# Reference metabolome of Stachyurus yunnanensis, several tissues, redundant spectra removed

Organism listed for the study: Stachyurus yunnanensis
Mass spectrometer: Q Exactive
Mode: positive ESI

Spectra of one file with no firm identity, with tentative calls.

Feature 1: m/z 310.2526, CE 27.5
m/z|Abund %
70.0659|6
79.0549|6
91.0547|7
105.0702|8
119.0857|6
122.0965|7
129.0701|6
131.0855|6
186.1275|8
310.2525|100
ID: Best ion formula, uncertain: C22H32N+.
Fragment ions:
m/z 70.0659 C4H8N+
m/z 79.0549 C6H7+
m/z 91.0547 C7H7+
m/z 105.0702 C8H9+
m/z 119.0857 C9H11+
m/z 122.0965 C8H12N+
m/z 129.0701 C10H9+
m/z 131.0855 C10H11+
m/z 186.1275 C13H16N+
m/z 310.2525 C22H32N+ precursor

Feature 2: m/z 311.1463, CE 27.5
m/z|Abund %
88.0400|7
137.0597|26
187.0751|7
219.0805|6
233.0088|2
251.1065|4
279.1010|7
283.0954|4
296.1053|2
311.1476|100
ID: Best ion formula, uncertain: C14H24NaO6+.
Fragment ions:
m/z 137.0597 C8H9O2+
m/z 187.0751 C12H11O2+
m/z 311.1476 C14H24NaO6+ precursor

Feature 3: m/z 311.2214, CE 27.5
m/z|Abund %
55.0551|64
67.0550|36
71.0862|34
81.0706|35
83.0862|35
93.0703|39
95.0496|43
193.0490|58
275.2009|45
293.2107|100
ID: Neutral losses: H2O to 293.2107, 2 H2O to 275.2009. Small ions: 95.0496 C6H7O+, 93.0703 C7H9+, 83.0862 C6H11+, 81.0706 C6H9+, 71.0862 C5H11+. No confident formula. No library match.

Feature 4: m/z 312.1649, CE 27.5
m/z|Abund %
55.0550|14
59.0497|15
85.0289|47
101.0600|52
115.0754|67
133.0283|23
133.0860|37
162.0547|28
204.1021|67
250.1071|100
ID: Small ions: 133.0860 C6H13O3+, 115.0754 C6H11O2+, 101.0600 C5H9O2+, 85.0289 C4H5O2+, 59.0497 C3H7O+. Possible markers: 133.0860 (polyethylene glycol unit). No confident formula. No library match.

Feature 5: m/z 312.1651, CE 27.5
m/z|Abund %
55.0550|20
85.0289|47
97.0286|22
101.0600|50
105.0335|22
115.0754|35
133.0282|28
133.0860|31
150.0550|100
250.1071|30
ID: Best ion formula, uncertain: C12H26NO8+.
Fragment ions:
m/z 55.0550 C4H7+
m/z 85.0289 C4H5O2+
m/z 97.0286 C5H5O2+
m/z 101.0600 C5H9O2+
m/z 105.0335 C7H5O+
m/z 115.0754 C6H11O2+
m/z 133.0282 C8H5O2+
m/z 133.0860 C6H13O3+
m/z 150.0550 C8H8NO2+

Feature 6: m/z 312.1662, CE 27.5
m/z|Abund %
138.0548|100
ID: Small ions: 138.0548 C7H8NO2+. No confident formula. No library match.

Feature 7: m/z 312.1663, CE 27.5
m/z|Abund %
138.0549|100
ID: Small ions: 138.0549 C7H8NO2+. No confident formula. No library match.

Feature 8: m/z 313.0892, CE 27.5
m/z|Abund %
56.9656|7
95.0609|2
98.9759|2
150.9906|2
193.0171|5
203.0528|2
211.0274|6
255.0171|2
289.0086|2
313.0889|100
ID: Likely calcium adduct ion: CaC12H21N2O3S+.

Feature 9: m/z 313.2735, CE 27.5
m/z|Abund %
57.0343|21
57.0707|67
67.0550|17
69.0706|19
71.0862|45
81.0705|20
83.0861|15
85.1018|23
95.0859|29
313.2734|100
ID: Likely the lipid MG 16:0 (C19H38O4, [M+H-H2O]+).
Fragment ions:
m/z 57.0343 C3H5O+
m/z 57.0707 C4H9+
m/z 67.0550 C5H7+
m/z 69.0706 C5H9+
m/z 71.0862 C5H11+
m/z 81.0705 C6H9+
m/z 83.0861 C6H11+
m/z 85.1018 C6H13+
m/z 95.0859 C7H11+
m/z 313.2734 C19H37O3+ precursor

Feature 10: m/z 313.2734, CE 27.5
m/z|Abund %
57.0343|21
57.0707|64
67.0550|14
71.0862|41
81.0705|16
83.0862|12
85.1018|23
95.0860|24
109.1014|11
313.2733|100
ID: Likely the lipid MG 16:0 (C19H38O4, [M+H-H2O]+).
Fragment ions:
m/z 57.0343 C3H5O+
m/z 57.0707 C4H9+
m/z 67.0550 C5H7+
m/z 71.0862 C5H11+
m/z 81.0705 C6H9+
m/z 83.0862 C6H11+
m/z 85.1018 C6H13+
m/z 95.0860 C7H11+
m/z 109.1014 C8H13+
m/z 313.2733 C19H37O3+ precursor

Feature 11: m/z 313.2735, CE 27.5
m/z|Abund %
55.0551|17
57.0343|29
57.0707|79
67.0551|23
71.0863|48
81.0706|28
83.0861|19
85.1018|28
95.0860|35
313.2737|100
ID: Tentatively the lipid MG 16:0 (C19H38O4, [M+H-H2O]+).
Fragment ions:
m/z 55.0551 C4H7+
m/z 57.0343 C3H5O+
m/z 57.0707 C4H9+
m/z 67.0551 C5H7+
m/z 71.0863 C5H11+
m/z 81.0706 C6H9+
m/z 83.0861 C6H11+
m/z 85.1018 C6H13+
m/z 95.0860 C7H11+
m/z 313.2737 C19H37O3+ precursor

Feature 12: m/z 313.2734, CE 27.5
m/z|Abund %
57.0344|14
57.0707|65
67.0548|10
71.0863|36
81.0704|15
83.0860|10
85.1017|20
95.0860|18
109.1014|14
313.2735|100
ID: Likely the lipid MG 16:0 (C19H38O4, [M+H-H2O]+).
Fragment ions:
m/z 57.0344 C3H5O+
m/z 57.0707 C4H9+
m/z 67.0548 C5H7+
m/z 71.0863 C5H11+
m/z 81.0704 C6H9+
m/z 83.0860 C6H11+
m/z 85.1017 C6H13+
m/z 95.0860 C7H11+
m/z 109.1014 C8H13+
m/z 313.2735 C19H37O3+ precursor

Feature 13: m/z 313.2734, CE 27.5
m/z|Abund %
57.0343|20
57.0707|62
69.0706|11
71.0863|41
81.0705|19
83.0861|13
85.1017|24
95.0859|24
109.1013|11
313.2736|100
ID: Likely the lipid MG 16:0 (C19H38O4, [M+H-H2O]+).
Fragment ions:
m/z 57.0343 C3H5O+
m/z 57.0707 C4H9+
m/z 69.0706 C5H9+
m/z 71.0863 C5H11+
m/z 81.0705 C6H9+
m/z 83.0861 C6H11+
m/z 85.1017 C6H13+
m/z 95.0859 C7H11+
m/z 109.1013 C8H13+
m/z 313.2736 C19H37O3+ precursor

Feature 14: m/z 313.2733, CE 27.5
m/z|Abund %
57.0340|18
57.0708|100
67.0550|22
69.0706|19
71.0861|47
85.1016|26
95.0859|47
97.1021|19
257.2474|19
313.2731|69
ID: Likely the lipid MG 16:0 (C19H38O4, [M+H-H2O]+).
Fragment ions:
m/z 57.0340 C3H5O+
m/z 57.0708 C4H9+
m/z 67.0550 C5H7+
m/z 69.0706 C5H9+
m/z 71.0861 C5H11+
m/z 85.1016 C6H13+
m/z 95.0859 C7H11+
m/z 97.1021 C7H13+
m/z 257.2474 C16H33O2+ (C3H4O lost)
m/z 313.2731 C19H37O3+ precursor

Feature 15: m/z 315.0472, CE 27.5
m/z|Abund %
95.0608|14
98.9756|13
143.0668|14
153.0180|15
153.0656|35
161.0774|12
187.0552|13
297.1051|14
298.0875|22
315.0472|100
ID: Small ions: 95.0608 C5H7N2+. No confident formula. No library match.

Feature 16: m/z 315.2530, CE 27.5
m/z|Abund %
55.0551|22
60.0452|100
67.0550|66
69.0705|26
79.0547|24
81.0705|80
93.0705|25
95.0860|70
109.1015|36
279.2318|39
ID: Composition C18H35O4+; not identified further.
Fragment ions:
m/z 55.0551 C4H7+
m/z 67.0550 C5H7+
m/z 69.0705 C5H9+
m/z 79.0547 C6H7+
m/z 81.0705 C6H9+
m/z 93.0705 C7H9+
m/z 95.0860 C7H11+
m/z 109.1015 C8H13+
m/z 279.2318 C18H31O2+ (2 H2O lost)

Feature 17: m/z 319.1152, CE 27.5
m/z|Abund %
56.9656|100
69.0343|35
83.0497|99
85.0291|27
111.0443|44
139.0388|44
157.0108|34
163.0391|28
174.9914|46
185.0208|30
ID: Small ions: 139.0388 C7H7O3+, 111.0443 C6H7O2+, 85.0291 C4H5O2+, 83.0497 C5H7O+. No confident formula. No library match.

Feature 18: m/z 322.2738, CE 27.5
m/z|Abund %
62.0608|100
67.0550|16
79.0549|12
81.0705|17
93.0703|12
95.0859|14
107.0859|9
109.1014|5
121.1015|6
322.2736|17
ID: Tentatively the lipid NAE 18:3 (C20H35NO2, [M+H]+).
Fragment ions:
m/z 62.0608 C2H8NO+
m/z 67.0550 C5H7+
m/z 79.0549 C6H7+
m/z 81.0705 C6H9+
m/z 93.0703 C7H9+
m/z 95.0859 C7H11+
m/z 107.0859 C8H11+
m/z 109.1014 C8H13+
m/z 121.1015 C9H13+
m/z 322.2736 C20H36NO2+ precursor

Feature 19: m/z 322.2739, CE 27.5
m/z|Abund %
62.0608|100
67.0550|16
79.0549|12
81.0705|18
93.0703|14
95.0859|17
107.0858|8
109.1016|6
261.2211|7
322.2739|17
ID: Tentatively the lipid NAE 18:3 (C20H35NO2, [M+H]+).
Fragment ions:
m/z 62.0608 C2H8NO+
m/z 67.0550 C5H7+
m/z 79.0549 C6H7+
m/z 81.0705 C6H9+
m/z 93.0703 C7H9+
m/z 95.0859 C7H11+
m/z 107.0858 C8H11+
m/z 109.1016 C8H13+
m/z 261.2211 C18H29O+ (C2H7NO lost)
m/z 322.2739 C20H36NO2+ precursor

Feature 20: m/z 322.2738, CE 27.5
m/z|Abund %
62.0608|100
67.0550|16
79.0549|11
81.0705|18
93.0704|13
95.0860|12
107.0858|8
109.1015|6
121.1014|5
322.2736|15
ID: Tentatively the lipid NAE 18:3 (C20H35NO2, [M+H]+).
Fragment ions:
m/z 62.0608 C2H8NO+
m/z 67.0550 C5H7+
m/z 79.0549 C6H7+
m/z 81.0705 C6H9+
m/z 93.0704 C7H9+
m/z 95.0860 C7H11+
m/z 107.0858 C8H11+
m/z 109.1015 C8H13+
m/z 121.1014 C9H13+
m/z 322.2736 C20H36NO2+ precursor

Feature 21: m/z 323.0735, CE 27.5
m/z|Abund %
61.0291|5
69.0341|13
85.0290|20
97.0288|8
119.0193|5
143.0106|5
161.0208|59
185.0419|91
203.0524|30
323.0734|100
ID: [M+Na]+ of C13H16O8; a weak lead is Benzoic acid + 1O, O-Hex, O=C(O)c1ccccc1OC1OC(CO)C(O)C(O)C1O or something close to it.
Fragment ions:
m/z 61.0291 C2H5O2+
m/z 69.0341 C4H5O+
m/z 85.0290 C4H5O2+
m/z 97.0288 C5H5O2+
m/z 143.0106 C7H4NaO2+
m/z 161.0208 C7H6NaO3+
m/z 185.0419 C6H10NaO5+
m/z 203.0524 C6H12NaO6+
m/z 323.0734 C13H16NaO8+ precursor
Possible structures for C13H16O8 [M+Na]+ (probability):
Benzoic acid + 1O, O-Hex, O=C(O)c1ccccc1OC1OC(CO)C(O)C(O)C1O: 13%
glucosyl salicylate, O=C(OC1OC(CO)C(O)C(O)C1O)c1ccccc1O: 6%
none of these: 81%

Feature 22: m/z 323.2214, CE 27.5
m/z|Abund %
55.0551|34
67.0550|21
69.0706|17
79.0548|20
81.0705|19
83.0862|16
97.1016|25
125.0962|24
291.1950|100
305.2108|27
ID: Tentatively the lipid FA 18:4;O2 methyl ester (C19H30O4, [M+H]+).
Fragment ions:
m/z 55.0551 C4H7+
m/z 67.0550 C5H7+
m/z 69.0706 C5H9+
m/z 79.0548 C6H7+
m/z 81.0705 C6H9+
m/z 83.0862 C6H11+
m/z 97.1016 C7H13+
m/z 125.0962 C8H13O+
m/z 291.1950 C18H27O3+ (CH4O lost)
m/z 305.2108 C19H29O3+ (H2O lost)

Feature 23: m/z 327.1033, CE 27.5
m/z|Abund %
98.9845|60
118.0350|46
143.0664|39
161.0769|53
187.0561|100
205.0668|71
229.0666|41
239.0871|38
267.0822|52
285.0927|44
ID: Neutral losses: C2H2O to 285.0927, C2H4O2 to 267.0822. No confident formula. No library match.

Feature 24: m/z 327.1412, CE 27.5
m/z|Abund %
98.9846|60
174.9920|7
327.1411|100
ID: Best ion formula, uncertain: C14H24NaO7+. This spectrum alone may not be enough to confirm it.

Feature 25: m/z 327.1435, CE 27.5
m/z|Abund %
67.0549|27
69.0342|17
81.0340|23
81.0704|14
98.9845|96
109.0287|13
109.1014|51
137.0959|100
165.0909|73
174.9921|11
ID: Best ion formula, uncertain: C16H23O7+. This spectrum alone may not be enough to confirm it.
Fragment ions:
m/z 67.0549 C5H7+
m/z 69.0342 C4H5O+
m/z 81.0340 C5H5O+
m/z 81.0704 C6H9+
m/z 109.0287 C6H5O2+
m/z 109.1014 C8H13+
m/z 137.0959 C9H13O+
m/z 165.0909 C10H13O2+

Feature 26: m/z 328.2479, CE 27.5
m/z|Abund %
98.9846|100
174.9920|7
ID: C18H34NO4+; most likely C18H30O4 as [M+NH4]+. No structure assigned. Much of the strong signal is not assigned to this ion.

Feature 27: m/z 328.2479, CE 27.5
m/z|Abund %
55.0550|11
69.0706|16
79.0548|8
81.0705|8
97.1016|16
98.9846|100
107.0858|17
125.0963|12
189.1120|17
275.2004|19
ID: Composition C18H34NO4+; not identified further.
Fragment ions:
m/z 55.0550 C4H7+
m/z 69.0706 C5H9+
m/z 79.0548 C6H7+
m/z 81.0705 C6H9+
m/z 97.1016 C7H13+
m/z 107.0858 C8H11+
m/z 125.0963 C8H13O+
m/z 189.1120 C9H17O4+
m/z 275.2004 C18H27O2+ (2 H2O + NH3 lost)

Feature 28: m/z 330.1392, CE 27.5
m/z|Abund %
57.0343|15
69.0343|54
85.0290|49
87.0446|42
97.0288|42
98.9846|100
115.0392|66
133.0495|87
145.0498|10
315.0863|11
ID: C11H24NO10+; most likely C11H20O10 as [M+NH4]+. No structure assigned.
Fragment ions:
m/z 57.0343 C3H5O+
m/z 69.0343 C4H5O+
m/z 85.0290 C4H5O2+
m/z 87.0446 C4H7O2+
m/z 97.0288 C5H5O2+
m/z 115.0392 C5H7O3+
m/z 133.0495 C5H9O4+
m/z 145.0498 C6H9O4+
Possible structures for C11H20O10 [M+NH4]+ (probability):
OCC1(O)COC(OCC2OC(O)C(O)C(O)C2O)C1O: 19%
OCC1OC(OC2OCC(O)(CO)C2O)C(O)C(O)C1O: 16%
none of these: 65%

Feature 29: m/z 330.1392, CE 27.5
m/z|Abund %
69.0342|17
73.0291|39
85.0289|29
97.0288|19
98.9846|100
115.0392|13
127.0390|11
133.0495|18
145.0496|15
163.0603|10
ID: C11H24NO10+; most likely C11H20O10 as [M+NH4]+. No structure assigned.
Fragment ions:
m/z 69.0342 C4H5O+
m/z 73.0291 C3H5O2+
m/z 85.0289 C4H5O2+
m/z 97.0288 C5H5O2+
m/z 115.0392 C5H7O3+
m/z 127.0390 C6H7O3+
m/z 133.0495 C5H9O4+
m/z 145.0496 C6H9O4+
m/z 163.0603 C6H11O5+
Possible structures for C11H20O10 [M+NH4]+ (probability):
Vicianose, OC1COC(OCC2OC(O)C(O)C(O)C2O)C(O)C1O: 30%
Glcp-(1<->1)-Xylp, OCC1OC(OC2OCC(O)C(O)C2O)C(O)C(O)C1O: 3%
none of these: 67%

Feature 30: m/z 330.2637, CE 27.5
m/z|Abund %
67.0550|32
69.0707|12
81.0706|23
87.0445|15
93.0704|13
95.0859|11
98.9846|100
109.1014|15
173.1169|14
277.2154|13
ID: Composition C18H36NO4+; not identified further.
Fragment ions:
m/z 67.0550 C5H7+
m/z 69.0707 C5H9+
m/z 81.0706 C6H9+
m/z 87.0445 C4H7O2+
m/z 93.0704 C7H9+
m/z 95.0859 C7H11+
m/z 109.1014 C8H13+
m/z 173.1169 C9H17O3+

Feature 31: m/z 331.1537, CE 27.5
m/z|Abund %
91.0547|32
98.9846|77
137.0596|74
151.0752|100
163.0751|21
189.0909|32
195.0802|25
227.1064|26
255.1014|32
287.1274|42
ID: C19H23O5+; most likely C19H22O5 as [M+H]+. No structure assigned.
Fragment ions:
m/z 91.0547 C7H7+
m/z 137.0596 C8H9O2+
m/z 151.0752 C9H11O2+
m/z 163.0751 C10H11O2+
m/z 189.0909 C12H13O2+
m/z 195.0802 C14H11O+
m/z 227.1064 C15H15O2+
m/z 255.1014 C16H15O3+ (C3H8O2 lost)
m/z 287.1274 C17H19O4+ (C2H4O lost)

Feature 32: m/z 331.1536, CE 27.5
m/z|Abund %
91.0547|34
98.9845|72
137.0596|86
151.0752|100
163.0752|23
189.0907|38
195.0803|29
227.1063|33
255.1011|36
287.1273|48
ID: C19H23O5+; most likely C19H22O5 as [M+H]+. No structure assigned.
Fragment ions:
m/z 91.0547 C7H7+
m/z 137.0596 C8H9O2+
m/z 151.0752 C9H11O2+
m/z 163.0752 C10H11O2+
m/z 189.0907 C12H13O2+
m/z 195.0803 C14H11O+
m/z 227.1063 C15H15O2+
m/z 255.1011 C16H15O3+ (C3H8O2 lost)
m/z 287.1273 C17H19O4+ (C2H4O lost)

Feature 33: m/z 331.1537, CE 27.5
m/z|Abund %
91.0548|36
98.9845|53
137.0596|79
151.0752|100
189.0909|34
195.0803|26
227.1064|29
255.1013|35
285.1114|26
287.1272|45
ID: C19H23O5+; most likely C19H22O5 as [M+H]+. No structure assigned.
Fragment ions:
m/z 91.0548 C7H7+
m/z 137.0596 C8H9O2+
m/z 151.0752 C9H11O2+
m/z 189.0909 C12H13O2+
m/z 195.0803 C14H11O+
m/z 227.1064 C15H15O2+
m/z 255.1013 C16H15O3+ (C3H8O2 lost)
m/z 285.1114 C17H17O4+ (C2H6O lost)
m/z 287.1272 C17H19O4+ (C2H4O lost)

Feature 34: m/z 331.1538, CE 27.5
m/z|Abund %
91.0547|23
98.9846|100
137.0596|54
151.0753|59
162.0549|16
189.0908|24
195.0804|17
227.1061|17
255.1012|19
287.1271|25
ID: C19H23O5+; most likely C19H22O5 as [M+H]+. No structure assigned.
Fragment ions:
m/z 91.0547 C7H7+
m/z 137.0596 C8H9O2+
m/z 151.0753 C9H11O2+
m/z 189.0908 C12H13O2+
m/z 195.0804 C14H11O+
m/z 227.1061 C15H15O2+
m/z 255.1012 C16H15O3+ (C3H8O2 lost)
m/z 287.1271 C17H19O4+ (C2H4O lost)
